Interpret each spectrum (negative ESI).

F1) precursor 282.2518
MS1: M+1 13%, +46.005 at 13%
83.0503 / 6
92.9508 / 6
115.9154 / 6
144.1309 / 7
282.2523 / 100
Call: Ion formula C18H33O2-; adduct and structure open. The selected precursor is its M+1 isotope peak. Eluted at 7.8 min. Collision energy 30.

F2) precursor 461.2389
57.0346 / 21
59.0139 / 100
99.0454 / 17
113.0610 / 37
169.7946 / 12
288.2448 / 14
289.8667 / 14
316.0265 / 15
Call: Peaks explained: 113.0610 C6H9O2-, 99.0454 C5H7O2-, 59.0139 C2H3O2-, 57.0346 C3H5O-. Ion formula probably C22H37O10-. The spectrum may be mixed. Eluted at 7.8 min. Collision energy 30.

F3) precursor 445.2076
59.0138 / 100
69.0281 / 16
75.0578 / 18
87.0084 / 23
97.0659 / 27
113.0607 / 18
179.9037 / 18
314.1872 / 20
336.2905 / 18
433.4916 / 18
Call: Ion formula probably C21H33O10-. This scan alone may not settle the call. The spectrum may be mixed. Eluted at 7.8 min. Collision energy 30.

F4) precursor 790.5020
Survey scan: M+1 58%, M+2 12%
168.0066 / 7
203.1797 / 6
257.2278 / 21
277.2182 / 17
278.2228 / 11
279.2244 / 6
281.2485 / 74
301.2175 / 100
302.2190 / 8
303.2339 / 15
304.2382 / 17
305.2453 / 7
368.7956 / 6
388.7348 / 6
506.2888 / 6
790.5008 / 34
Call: Ion formula probably C44H73NO9P-. This spectrum alone may not be enough to confirm it. Eluted at 7.8 min. Collision energy 30.

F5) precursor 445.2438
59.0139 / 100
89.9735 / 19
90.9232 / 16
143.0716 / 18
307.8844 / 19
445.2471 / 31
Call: Ion formula probably C22H37O9-. This scan alone may not settle the call. The spectrum may be mixed. Eluted at 7.8 min. Collision energy 30.

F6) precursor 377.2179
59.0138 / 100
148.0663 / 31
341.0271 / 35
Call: Ion formula probably C18H33O8-. The spectrum may be mixed. Eluted at 7.8 min. Collision energy 30.

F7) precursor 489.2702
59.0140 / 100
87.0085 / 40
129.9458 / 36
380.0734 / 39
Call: Ion formula probably C24H41O10-. Another ion of the same compound would help confirm this. The spectrum may be mixed. Eluted at 7.8 min. Collision energy 30.

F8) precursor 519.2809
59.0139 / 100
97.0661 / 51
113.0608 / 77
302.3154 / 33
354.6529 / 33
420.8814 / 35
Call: Ion formula probably C25H43O11-. Another ion of the same compound would help confirm this. The spectrum may be mixed. Eluted at 7.8 min. Collision energy 30.

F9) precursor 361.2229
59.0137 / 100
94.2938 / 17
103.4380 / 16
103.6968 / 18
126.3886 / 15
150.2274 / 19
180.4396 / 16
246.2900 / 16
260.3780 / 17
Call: Ion formula C18H33O7-; adduct and structure open. This scan alone may not settle the call. Much of the strong signal is not assigned to this ion. The spectrum may be mixed. Eluted at 7.8 min. Collision energy 30.

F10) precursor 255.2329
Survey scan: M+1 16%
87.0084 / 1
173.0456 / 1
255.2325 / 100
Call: Ion formula probably C16H31O2-. This scan alone may not settle the call. Eluted at 7.8 min. Collision energy 30.

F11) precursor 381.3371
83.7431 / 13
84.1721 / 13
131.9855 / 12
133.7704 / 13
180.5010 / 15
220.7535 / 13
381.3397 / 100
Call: Ion formula probably C24H45O3-. This scan alone may not settle the call. The spectrum may be mixed. Eluted at 7.8 min. Collision energy 30.

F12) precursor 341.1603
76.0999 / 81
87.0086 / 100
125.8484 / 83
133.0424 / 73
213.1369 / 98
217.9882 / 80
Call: Ion formula C17H25O7-; adduct and structure open. This scan alone may not settle the call. Much of the strong signal is not assigned to this ion. The spectrum may be mixed. Eluted at 7.8 min. Collision energy 30.

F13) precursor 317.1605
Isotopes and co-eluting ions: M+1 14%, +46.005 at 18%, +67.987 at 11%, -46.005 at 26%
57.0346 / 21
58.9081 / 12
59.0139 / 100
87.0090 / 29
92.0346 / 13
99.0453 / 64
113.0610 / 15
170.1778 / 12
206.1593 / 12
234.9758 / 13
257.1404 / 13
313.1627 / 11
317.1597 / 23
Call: Main product ions: 257.1404 C13H21O5-, 113.0610 C6H9O2-, 99.0453 C5H7O2-, 87.0090 C3H3O3-, 59.0139 C2H3O2-, 57.0346 C3H5O-. Ion formula probably C15H25O7-. Eluted at 7.8 min. Collision energy 30.

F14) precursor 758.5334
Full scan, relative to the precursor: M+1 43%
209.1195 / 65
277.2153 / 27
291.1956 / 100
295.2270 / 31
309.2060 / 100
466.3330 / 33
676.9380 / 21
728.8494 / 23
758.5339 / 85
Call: Main product ions: 295.2270 C18H31O3-, 291.1956 C18H27O3-. Ion formula C41H77NO9P-; adduct and structure open. Eluted at 7.8 min. Collision energy 30.

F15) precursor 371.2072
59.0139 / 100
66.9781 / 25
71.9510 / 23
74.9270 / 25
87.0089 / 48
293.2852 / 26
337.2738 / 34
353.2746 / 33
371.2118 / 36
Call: Ion formula probably C19H31O7-. The spectrum may be mixed. Eluted at 7.8 min. Collision energy 30.

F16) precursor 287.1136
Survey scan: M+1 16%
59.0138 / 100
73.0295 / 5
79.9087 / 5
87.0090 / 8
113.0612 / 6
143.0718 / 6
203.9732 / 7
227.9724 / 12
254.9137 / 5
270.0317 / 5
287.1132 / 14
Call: Fragments: 113.0612 C6H9O2-, 87.0090 C3H3O3-, 59.0138 C2H3O2-. Ion formula probably C13H19O7-. Eluted at 7.9 min. Collision energy 30.

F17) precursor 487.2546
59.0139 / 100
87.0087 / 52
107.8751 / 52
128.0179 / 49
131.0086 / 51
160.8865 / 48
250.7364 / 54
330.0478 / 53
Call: Ion formula probably C24H39O10-. This scan alone may not settle the call. Much of the strong signal is not assigned to this ion. The spectrum may be mixed. Eluted at 7.8 min. Collision energy 30.

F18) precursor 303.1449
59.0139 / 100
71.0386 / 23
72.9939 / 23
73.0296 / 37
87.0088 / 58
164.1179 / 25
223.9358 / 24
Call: Fragment formulas: 87.0088 C3H3O3-, 59.0139 C2H3O2-. Ion formula probably C14H23O7-. The spectrum may be mixed. Eluted at 7.8 min. Collision energy 30.

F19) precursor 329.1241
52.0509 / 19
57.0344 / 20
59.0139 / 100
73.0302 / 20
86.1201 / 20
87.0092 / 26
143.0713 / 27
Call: Ion formula probably C15H21O8-. This scan alone may not settle the call. The spectrum may be mixed. Eluted at 7.8 min. Collision energy 30.

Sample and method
Organism: Caenorhabditis elegans
Mass spectrometer: Thermo Orbitrap ID-X Tribrid
Method: negative mode lipidomics, C18
Genotype: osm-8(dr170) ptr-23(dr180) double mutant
Medium: NGM plates with OP50, 51 mM NaCl
Time: day 1 adult
Material: whole worms (day 1 adults)
Sample: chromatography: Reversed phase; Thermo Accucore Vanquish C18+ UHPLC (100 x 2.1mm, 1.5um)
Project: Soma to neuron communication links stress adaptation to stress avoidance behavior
